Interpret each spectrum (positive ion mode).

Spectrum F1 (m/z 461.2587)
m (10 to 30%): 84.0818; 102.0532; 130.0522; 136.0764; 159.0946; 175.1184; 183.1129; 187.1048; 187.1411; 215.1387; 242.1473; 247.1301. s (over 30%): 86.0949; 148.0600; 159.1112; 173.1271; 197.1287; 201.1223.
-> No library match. No confident formula. Low-mass fragments fit 148.0600 C5H10NO4+. Observed at 1.7 min.

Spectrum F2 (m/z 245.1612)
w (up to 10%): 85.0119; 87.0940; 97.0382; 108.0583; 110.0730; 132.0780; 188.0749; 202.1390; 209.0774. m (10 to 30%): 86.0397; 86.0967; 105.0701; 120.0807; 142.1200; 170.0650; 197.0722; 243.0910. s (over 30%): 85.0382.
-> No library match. No confident formula. Low-mass fragments fit 120.0807 C8H10N+. Observed at 1.8 min.

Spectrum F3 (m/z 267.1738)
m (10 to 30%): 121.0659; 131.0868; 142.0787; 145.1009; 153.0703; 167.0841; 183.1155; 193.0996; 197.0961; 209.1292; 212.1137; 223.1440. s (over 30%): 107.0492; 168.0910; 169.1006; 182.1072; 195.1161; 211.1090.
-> Best ion formula, uncertain: C19H23O+. Observed at 2.2 min.

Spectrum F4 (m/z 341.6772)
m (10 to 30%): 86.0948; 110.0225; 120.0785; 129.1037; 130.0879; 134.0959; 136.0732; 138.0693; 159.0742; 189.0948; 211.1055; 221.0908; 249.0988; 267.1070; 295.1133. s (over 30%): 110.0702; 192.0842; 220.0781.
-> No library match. No confident formula. Low-mass fragments fit 134.0959 C9H12N+, 110.0702 C5H8N3+. Observed at 1.8 min.

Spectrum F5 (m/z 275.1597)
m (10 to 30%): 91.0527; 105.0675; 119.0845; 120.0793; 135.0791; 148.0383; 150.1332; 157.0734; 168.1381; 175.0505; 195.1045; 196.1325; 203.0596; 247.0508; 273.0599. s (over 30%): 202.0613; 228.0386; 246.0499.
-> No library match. No confident formula. Low-mass fragments fit 168.1381 C10H18NO+, 119.0845 C9H11+. Observed at 1.9 min.

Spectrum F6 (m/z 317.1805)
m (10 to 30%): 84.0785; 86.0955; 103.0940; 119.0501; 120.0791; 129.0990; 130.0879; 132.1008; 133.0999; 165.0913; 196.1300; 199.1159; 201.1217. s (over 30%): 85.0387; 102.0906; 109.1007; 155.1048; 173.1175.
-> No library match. No confident formula. Low-mass fragments fit 132.1008 C6H14NO2+, 109.1007 C8H13+, 102.0906 C5H12NO+, 86.0955 C5H12N+, 85.0387 C3H5N2O+. Observed at 1.8 min.

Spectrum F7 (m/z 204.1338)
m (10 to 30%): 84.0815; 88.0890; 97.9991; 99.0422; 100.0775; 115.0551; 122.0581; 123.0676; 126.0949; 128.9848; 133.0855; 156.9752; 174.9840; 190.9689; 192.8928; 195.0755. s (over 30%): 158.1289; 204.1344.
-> Best ion formula, uncertain: C8H18N3O3+. This spectrum alone may not be enough to confirm it. Much of the strong signal is not assigned to this ion. Observed at 0.4 min.

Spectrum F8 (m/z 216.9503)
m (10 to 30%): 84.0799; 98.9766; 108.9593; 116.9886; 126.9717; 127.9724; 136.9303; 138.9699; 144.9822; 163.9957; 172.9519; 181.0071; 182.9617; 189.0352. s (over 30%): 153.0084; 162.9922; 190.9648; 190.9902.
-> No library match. No confident formula. Precursor loses H2S to 182.9617. Observed at 0.3 min.

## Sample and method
Source: Mus musculus
Mass spectrometer: impact
Run details: genotype: ApoE knockout; material: feces
Dataset: ApoE-Knockout Mice Hypoxia Antibiotics
MassIVE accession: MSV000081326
